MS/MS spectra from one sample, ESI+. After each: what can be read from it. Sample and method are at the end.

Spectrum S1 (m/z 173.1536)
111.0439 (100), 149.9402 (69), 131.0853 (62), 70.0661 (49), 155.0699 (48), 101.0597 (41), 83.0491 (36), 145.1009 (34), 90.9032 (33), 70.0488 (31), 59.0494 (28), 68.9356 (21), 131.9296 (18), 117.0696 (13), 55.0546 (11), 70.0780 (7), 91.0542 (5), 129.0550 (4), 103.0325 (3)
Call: By mass alone: 101.0597 C5H9O2+, 59.0494 C3H7O+, 55.0546 C4H7+. Formula: undetermined. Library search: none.

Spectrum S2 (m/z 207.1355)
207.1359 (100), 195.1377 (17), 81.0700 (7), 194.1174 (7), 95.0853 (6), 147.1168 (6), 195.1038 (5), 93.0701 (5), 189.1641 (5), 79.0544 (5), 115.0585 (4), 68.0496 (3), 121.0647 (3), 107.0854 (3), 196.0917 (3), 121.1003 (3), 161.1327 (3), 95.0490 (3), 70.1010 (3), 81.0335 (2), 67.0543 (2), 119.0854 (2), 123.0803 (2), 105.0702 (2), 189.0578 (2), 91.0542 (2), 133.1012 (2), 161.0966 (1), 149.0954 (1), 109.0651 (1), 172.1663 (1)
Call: By mass alone: 133.1012 C10H13+, 95.0853 C7H11+, 81.0700 C6H9+, 67.0543 C5H7+. Formula: undetermined. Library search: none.

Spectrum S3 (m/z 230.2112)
55.0546 (100, C4H7+ (loss of C9H21NO2)), 84.0889 (95), 83.0853 (84, C6H11+ (loss of C7H17NO2)), 129.0544 (79), 102.0634 (57), 58.0655 (55, C3H8N+ (loss of C10H20O2)), 101.0597 (50, C5H9O2+ (loss of C8H19N)), 194.1180 (48)
Call: C13H28NO2+; most likely C13H27NO2 as [M+H]+. No structure assigned.
Possible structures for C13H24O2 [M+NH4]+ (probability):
- 10% Menthyl propionate, CCC(=O)OC1CC(C)CCC1C(C)C
- 90% not listed

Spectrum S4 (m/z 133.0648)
105.0698 (100, C8H9+ (loss of CO)), 133.0648 (60, C9H9O+ precursor), 70.0148 (23), 69.0745 (15), 91.0543 (8, C7H7+ (loss of C2H2O)), 70.0579 (8), 70.0365 (7), 70.0635 (7), 79.0541 (7, C6H7+ (loss of C3H2O)), 70.0218 (7), 92.9000 (6)
Call: C9H9O+; most likely C9H8O as [M+H]+. No structure assigned.
Possible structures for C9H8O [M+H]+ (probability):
- 9% cinnamaldehyde, O=CC=Cc1ccccc1
- 4% 5-methyl-1H-pentalen-2-one, CC1=CC2=CC(=O)CC2=C1
- 4% cubane-1-carbaldehyde, O=CC12C3C4C5C3C1C5C42
- 83% not listed

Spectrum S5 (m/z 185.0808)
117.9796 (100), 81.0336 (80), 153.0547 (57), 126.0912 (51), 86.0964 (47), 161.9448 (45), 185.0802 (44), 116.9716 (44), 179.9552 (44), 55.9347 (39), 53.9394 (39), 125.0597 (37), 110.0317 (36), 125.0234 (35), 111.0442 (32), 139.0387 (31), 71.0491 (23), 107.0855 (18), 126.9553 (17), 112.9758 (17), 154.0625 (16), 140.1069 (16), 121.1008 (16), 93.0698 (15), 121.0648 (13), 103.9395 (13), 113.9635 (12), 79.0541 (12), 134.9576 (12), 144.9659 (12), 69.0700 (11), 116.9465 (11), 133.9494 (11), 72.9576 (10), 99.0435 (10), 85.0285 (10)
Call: Mass differences fit CH4O to 153.0547, C2H6O to 139.0387, C2H4O2 to 125.0597, CH2O2 + H2O to 121.0648. By mass alone: 153.0547 C8H9O3+, 125.0597 C7H9O2+, 125.0234 C6H5O3+, 121.0648 C8H9O+, 111.0442 C6H7O2+, 107.0855 C8H11+, 93.0698 C7H9+, 85.0285 C4H5O2+, 81.0336 C5H5O+, 79.0541 C6H7+, 71.0491 C4H7O+, 69.0700 C5H9+. Formula: undetermined. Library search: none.

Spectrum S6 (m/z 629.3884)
325.2520 (100, C23H33O+), 307.2417 (52, C23H31+), 343.2626 (41, C23H35O2+), 381.3147 (28), 281.2260 (26, C21H29+), 199.1484 (23, C15H19+), 109.1014 (23, C8H13+), 575.3585 (20, C33H51O8+ (loss of 3 H2O)), 363.3038 (14), 68.9850 (12), 213.1636 (12, C16H21+), 399.3248 (12, C27H43O2+), 557.3473 (12, C33H49O7+ (loss of H8O4)), 68.9711 (10), 225.1634 (10, C17H21+), 593.3687 (9, C33H53O9+ (loss of 2 H2O)), 81.0700 (8, C6H9+), 107.0855 (8, C8H11+), 611.3777 (8, C33H55O10+ (loss of H2O)), 265.1941 (7, C20H25+), 95.0856 (7, C7H11+), 145.1014 (6, C11H13+), 70.0718 (6), 159.1167 (6, C12H15+), 253.1943 (5, C19H25+), 215.1791 (5, C16H23+), 105.0699 (5, C8H9+), 211.1479 (5, C16H19+), 171.1167 (5, C13H15+), 251.1784 (5, C19H23+), 135.1165 (5, C10H15+), 173.1322 (5, C13H17+), 141.0179 (5, C6H5O4+), 121.1007 (4, C9H13+), 361.2739 (4, C23H37O3+), 629.3858 (4, C33H57O11+ precursor)
Call: Best ion formula, uncertain: C33H57O11+.
Possible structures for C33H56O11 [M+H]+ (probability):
- 20% CC(CC(CC(C)(C)O)OC1OC(C(=O)O)C(O)C(O)C1O)C1CCC2C3C(O)CC4CC(O)CCC4(C)C3CC(O)C12C
- 3% CC(CC(O)CC(C)(C)O)C1CCC2C3C(O)CC4CC(OC5OC(C(=O)O)C(O)C(O)C5O)CCC4(C)C3CC(O)C12C (in silico)
- 77% not listed

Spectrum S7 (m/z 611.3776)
325.2522 (100, C23H33O+), 307.2418 (55, C23H31+), 281.2263 (41, C21H29+), 381.3149 (35, C27H41O+), 343.2632 (33, C23H35O2+), 575.3582 (30, C33H51O8+ (loss of 2 H2O)), 557.3478 (27, C33H49O7+ (loss of 3 H2O)), 199.1485 (24, C15H19+), 109.1013 (21, C8H13+), 363.3048 (21), 213.1634 (16, C16H21+), 107.0857 (14, C8H11+), 95.0857 (14, C7H11+), 225.1638 (12, C17H21+), 253.1956 (11, C19H25+), 81.0700 (11, C6H9+), 593.3674 (11, C33H53O9+ (loss of H2O)), 399.3259 (11, C27H43O2+), 159.1168 (11, C12H15+), 93.0699 (10, C7H9+), 121.1012 (10, C9H13+), 145.1013 (10, C11H13+), 105.0700 (10, C8H9+), 171.1170 (9, C13H15+), 69.1002 (9), 265.1956 (9, C20H25+), 119.0856 (8, C9H11+), 251.1790 (8, C19H23+), 135.1166 (8, C10H15+), 197.1324 (8, C15H17+), 147.1168 (8, C11H15+), 157.1012 (8, C12H13+), 173.1322 (8, C13H17+), 211.1478 (7, C16H19+), 201.1637 (7, C15H21+), 133.1011 (6, C10H13+)
Call: Best ion formula, uncertain: C33H55O10+.

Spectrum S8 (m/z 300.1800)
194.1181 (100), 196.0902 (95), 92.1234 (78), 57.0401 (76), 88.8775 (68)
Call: The ion is C15H26NO5+. Much of the strong signal is not assigned to this ion.

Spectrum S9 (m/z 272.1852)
195.1376 (100, C12H19O2+ (loss of C2H7NO2)), 194.1183 (87, C11H16NO2+ (loss of C3H10O2)), 70.0752 (26), 196.0910 (22), 84.9596 (20), 195.1027 (19), 70.0534 (19), 255.2105 (17), 70.9027 (15), 195.1738 (15, C13H23O+ (loss of CH3NO3)), 81.0698 (13, C6H9+ (loss of C8H17NO4)), 195.0685 (11), 95.0854 (11, C7H11+ (loss of C7H15NO4)), 133.1010 (11, C10H13+ (loss of C4H13NO4)), 83.0856 (9, C6H11+ (loss of C8H15NO4)), 245.1060 (7), 215.1802 (6), 55.0548 (6, C4H7+), 161.0345 (5), 135.1173 (5, C10H15+ (loss of C4H11NO4)), 56.9651 (5), 195.1167 (4), 69.0448 (4), 227.0960 (4), 165.9037 (4), 258.9651 (4), 62.8948 (4), 170.0099 (4), 185.1932 (4), 85.0646 (4), 84.9134 (4), 86.0828 (4), 58.9391 (4)
Call: Best ion formula, uncertain: C14H26NO4+.

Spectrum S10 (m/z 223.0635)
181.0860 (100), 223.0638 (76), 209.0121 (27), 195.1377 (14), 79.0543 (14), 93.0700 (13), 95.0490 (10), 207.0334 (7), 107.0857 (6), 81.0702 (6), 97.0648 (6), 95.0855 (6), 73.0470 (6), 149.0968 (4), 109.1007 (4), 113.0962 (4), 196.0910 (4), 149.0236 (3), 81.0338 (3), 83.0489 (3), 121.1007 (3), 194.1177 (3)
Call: By mass alone: 107.0857 C8H11+, 97.0648 C6H9O+, 95.0855 C7H11+, 95.0490 C6H7O+, 93.0700 C7H9+, 81.0702 C6H9+, 79.0543 C6H7+. Formula: undetermined. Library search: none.

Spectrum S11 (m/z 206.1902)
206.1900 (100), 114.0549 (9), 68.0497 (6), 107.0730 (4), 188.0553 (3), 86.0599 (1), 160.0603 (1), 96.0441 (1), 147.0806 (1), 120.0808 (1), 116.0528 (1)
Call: By mass alone: 120.0808 C8H10N+, 68.0497 C4H6N+. Formula: undetermined. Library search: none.

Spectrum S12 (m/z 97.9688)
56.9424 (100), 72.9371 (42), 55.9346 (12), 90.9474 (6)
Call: Likely inorganic or metal-containing ion.

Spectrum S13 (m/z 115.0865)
70.0653 (100, C4H8N+ (loss of CH3NO)), 84.0809 (19), 97.0649 (16), 115.0870 (11, C5H11N2O+ precursor), 84.0445 (10, C4H6NO+ (loss of CH5N)), 69.0700 (6), 55.0547 (6, C4H7+ (loss of CH4N2O)), 71.0260 (5), 59.0494 (3), 56.0500 (3), 97.0761 (3), 69.9936 (2)
Call: C5H11N2O+; most likely C5H10N2O as [M+H]+. No structure assigned. Likely class: Carboxylic acids and derivatives.
Possible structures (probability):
- 6% 3-aminopiperidin-2-one, NC1CCCNC1=O as [M+H]+
- 5% Ornithine, NCCCC(N)C(=O)O as [M+H-H2O]+
- 89% not listed

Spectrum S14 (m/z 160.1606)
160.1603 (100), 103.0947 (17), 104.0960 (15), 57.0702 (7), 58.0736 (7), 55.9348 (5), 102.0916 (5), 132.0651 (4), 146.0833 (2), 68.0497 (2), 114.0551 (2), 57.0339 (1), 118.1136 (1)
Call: Formula: undetermined. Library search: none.

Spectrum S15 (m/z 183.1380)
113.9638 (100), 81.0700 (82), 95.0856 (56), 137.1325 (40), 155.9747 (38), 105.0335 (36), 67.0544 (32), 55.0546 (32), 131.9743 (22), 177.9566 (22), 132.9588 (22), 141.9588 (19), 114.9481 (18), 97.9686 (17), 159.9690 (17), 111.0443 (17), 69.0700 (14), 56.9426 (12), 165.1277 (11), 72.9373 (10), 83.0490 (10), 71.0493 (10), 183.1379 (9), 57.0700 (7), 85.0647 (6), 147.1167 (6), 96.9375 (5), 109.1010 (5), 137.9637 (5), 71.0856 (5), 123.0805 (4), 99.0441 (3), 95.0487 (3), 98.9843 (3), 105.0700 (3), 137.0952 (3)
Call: Best ion formula, uncertain: C11H19O2+. The call may need more than this one scan. Much of the strong signal is not assigned to this ion.

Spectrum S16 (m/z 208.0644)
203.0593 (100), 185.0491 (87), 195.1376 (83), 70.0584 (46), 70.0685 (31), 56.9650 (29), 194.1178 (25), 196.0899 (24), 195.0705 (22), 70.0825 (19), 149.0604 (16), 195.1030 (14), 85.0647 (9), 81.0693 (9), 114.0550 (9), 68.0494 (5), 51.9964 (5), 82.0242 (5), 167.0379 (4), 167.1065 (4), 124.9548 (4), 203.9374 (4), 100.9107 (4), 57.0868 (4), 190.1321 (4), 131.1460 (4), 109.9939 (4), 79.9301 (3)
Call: By mass alone: 114.0550 C5H8NO2+, 85.0647 C5H9O+, 81.0693 C6H9+. Formula: undetermined. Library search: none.
